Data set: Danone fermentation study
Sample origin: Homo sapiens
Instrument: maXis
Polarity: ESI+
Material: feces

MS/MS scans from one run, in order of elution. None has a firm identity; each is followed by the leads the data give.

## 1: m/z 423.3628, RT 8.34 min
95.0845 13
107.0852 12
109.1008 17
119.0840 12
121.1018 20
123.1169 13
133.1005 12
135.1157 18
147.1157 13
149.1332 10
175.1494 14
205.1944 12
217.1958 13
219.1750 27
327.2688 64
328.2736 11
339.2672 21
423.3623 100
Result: C30H47O+; most likely C30H46O as [M+H]+. No structure assigned.

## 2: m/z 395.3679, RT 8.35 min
81.0693 10 C6H9+
95.0856 3 C7H11+
97.1005 3 C7H13+
109.1006 2 C8H13+
111.1166 3 C8H15+
121.1012 2 C9H13+
131.0842 3 C10H11+
133.1008 9 C10H13+
145.1007 15 C11H13+
147.1166 8 C11H15+
157.1004 3 C12H13+
159.1170 12 C12H15+
173.1324 4 C13H17+
213.1629 3 C16H21+
241.1935 2 C18H25+
255.2101 3 C19H27+
275.2730 3 C20H35+
395.3677 100 precursor
Result: Ion formula probably C29H47+. (p = 0.88).
Possible structures (probability): Ikshusterol, CCC(CCC(C)C1CCC2C3C(O)C=C4CC(O)CCC4(C)C3CCC12C)C(C)C as [M+H-2H2O]+ 0.19; Stigmast-4-ene-3,6-diol, CCC(CCC(C)C1CCC2C3CC(O)C4=CC(O)CCC4(C)C3CCC12C)C(C)C as [M+H-2H2O]+ 0.04; CCC(CCC(C)C1CCC2C3C=CC4=CC=CCC4(C)C3CCC12C)C(C)C as [M+H]+ 0.04; something else 0.73

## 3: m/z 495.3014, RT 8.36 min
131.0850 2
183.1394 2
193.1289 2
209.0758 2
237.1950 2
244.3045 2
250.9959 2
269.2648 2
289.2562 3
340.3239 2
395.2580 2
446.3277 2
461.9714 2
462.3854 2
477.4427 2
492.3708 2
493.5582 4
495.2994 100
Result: Ion formula probably C29H45NaO3P+. Another ion of the same compound would help confirm this.

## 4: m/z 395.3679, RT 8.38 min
81.0697 7 C6H9+
95.0857 4 C7H11+
105.0685 4
107.0848 4 C8H11+
131.0855 5 C10H11+
133.1010 11 C10H13+
145.1012 17 C11H13+
147.1159 7 C11H15+
157.1012 3 C12H13+
159.1167 18 C12H15+
161.1323 3 C12H17+
173.1319 7 C13H17+
185.1331 3
187.1477 3 C14H19+
199.1490 5
213.1640 4 C16H21+
241.1946 4 C18H25+
395.3678 100 precursor
Result: Ion formula probably C29H47+. Likely class: Steroids and steroid derivatives. (p = 0.88).
Possible structures (probability): Ikshusterol, CCC(CCC(C)C1CCC2C3C(O)C=C4CC(O)CCC4(C)C3CCC12C)C(C)C as [M+H-2H2O]+ 0.19; Stigmast-4-ene-3,6-diol, CCC(CCC(C)C1CCC2C3CC(O)C4=CC(O)CCC4(C)C3CCC12C)C(C)C as [M+H-2H2O]+ 0.04; CCC(CCC(C)C1CCC2C3C=CC4=CC=CCC4(C)C3CCC12C)C(C)C as [M+H]+ 0.04; something else 0.73

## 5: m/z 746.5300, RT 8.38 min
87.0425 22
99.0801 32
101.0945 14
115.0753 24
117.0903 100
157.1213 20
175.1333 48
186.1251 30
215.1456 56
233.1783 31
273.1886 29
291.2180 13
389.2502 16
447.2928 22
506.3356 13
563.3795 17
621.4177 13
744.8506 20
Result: Small ions: 117.0903 C6H13O2+, 115.0753 C6H11O2+, 99.0801 C6H11O+.

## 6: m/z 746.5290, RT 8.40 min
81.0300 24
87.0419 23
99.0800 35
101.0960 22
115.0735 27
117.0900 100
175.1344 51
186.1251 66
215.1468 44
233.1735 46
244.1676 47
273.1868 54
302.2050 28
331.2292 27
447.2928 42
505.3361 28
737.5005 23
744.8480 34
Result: Small ions: 101.0960 C6H13O+, 99.0800 C6H11O+.

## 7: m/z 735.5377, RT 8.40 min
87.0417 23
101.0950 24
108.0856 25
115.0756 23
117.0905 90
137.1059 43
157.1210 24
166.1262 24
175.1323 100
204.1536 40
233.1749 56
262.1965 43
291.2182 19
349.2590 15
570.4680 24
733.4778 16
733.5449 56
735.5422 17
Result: Small ions: 117.0905 C6H13O2+, 115.0756 C6H11O2+.

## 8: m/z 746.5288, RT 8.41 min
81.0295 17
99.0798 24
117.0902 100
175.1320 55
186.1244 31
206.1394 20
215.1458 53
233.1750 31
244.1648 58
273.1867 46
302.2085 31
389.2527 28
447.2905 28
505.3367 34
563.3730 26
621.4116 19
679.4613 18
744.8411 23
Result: Small ions: 99.0798 C6H11O+.

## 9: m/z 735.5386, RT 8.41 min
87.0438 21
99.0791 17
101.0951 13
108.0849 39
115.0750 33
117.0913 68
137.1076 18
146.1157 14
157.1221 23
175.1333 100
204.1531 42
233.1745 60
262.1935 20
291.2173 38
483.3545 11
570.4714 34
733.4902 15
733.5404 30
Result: Small ions: 157.1221 C9H17O2+, 115.0750 C6H11O2+, 87.0438 C4H7O2+.

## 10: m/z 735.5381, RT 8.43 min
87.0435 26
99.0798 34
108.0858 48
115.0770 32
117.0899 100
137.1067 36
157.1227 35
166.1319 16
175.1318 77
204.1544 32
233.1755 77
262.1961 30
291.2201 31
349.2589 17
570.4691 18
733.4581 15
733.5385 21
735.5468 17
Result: Small ions: 137.1067 C8H13N2+, 99.0798 C6H11O+, 87.0435 C4H7O2+.

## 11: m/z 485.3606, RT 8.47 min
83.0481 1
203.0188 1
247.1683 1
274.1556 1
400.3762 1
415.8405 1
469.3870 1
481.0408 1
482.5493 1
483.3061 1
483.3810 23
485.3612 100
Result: Ion formula probably C29H50NaO4+. Another ion of the same compound would help confirm this.

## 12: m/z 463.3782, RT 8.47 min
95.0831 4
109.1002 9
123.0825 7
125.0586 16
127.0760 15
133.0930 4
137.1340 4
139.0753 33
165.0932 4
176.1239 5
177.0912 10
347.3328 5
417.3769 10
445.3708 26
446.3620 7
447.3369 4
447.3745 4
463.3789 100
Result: The ion is C29H51O4+.

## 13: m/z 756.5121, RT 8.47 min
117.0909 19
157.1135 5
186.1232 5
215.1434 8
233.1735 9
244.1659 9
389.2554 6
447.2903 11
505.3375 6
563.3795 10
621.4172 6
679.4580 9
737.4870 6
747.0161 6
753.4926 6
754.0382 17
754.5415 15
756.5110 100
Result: Small ions: 117.0909 C6H13O2+.

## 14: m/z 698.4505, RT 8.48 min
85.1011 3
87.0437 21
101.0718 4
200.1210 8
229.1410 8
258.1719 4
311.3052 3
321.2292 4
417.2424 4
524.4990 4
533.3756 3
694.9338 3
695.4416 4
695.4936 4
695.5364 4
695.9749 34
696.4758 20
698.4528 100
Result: Small ions: 87.0437 C4H7O2+, 85.1011 C6H13+.

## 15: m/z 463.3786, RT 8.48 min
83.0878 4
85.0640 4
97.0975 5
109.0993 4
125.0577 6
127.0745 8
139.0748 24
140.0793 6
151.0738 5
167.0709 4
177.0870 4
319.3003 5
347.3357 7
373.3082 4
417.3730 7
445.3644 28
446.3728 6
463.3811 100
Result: Precursor loses CH2O2 to 417.3730.

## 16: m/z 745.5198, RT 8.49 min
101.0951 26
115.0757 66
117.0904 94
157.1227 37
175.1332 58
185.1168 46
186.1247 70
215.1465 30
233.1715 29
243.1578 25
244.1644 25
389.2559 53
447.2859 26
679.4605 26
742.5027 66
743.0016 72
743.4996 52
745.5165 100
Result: Small ions: 117.0904 C6H13O2+.

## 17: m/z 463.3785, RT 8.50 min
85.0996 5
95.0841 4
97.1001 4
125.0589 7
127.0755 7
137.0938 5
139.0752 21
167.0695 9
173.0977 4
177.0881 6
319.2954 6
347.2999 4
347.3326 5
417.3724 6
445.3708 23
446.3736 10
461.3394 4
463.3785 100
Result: Ion formula probably C29H51O4+.

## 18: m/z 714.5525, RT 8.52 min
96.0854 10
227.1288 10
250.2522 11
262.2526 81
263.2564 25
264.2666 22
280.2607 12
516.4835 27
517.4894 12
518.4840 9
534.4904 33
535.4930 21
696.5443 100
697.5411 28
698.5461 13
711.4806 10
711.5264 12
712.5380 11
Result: The ion is C40H76NO9+. This scan alone may not settle the call.

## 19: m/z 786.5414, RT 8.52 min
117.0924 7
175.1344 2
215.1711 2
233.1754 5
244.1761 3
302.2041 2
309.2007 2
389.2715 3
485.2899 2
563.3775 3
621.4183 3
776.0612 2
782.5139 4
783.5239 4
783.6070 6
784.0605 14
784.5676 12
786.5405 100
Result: Ion formula probably C46H77NO7P+. This scan alone may not settle the call.

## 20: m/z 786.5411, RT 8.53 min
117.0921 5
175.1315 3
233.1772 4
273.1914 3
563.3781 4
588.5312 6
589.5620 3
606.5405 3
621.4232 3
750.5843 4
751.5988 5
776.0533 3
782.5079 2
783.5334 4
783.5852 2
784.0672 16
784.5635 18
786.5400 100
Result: Ion formula probably C46H77NO7P+. This scan alone may not settle the call.

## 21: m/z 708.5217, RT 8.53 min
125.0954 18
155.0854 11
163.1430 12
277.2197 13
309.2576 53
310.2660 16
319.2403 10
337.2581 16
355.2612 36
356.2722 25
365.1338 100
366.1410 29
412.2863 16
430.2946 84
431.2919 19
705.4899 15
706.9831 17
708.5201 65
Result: Small ions: 155.0854 C12H11+, 125.0954 C8H13O+.

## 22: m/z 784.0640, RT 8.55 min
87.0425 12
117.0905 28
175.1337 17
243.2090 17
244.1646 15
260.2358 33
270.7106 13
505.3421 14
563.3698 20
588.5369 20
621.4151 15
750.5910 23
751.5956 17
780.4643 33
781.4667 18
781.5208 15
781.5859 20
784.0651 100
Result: Small ions: 117.0905 C6H13O2+.

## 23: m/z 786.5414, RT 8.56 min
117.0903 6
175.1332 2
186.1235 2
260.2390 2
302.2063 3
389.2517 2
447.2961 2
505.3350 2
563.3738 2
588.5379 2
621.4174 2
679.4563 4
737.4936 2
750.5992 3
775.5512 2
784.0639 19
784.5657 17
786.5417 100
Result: Ion formula probably C46H77NO7P+. This scan alone may not settle the call.

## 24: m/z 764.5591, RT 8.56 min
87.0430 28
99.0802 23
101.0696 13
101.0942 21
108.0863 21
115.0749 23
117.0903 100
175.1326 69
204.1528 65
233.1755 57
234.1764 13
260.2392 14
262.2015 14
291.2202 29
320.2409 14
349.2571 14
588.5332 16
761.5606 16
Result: Ion formula probably C44H79NO7P+. This scan alone may not settle the call.

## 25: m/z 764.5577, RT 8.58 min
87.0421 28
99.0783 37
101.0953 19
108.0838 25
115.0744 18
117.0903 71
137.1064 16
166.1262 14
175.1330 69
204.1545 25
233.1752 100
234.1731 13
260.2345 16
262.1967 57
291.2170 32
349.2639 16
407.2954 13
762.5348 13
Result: Ion formula probably C44H79NO7P+. This scan alone may not settle the call.
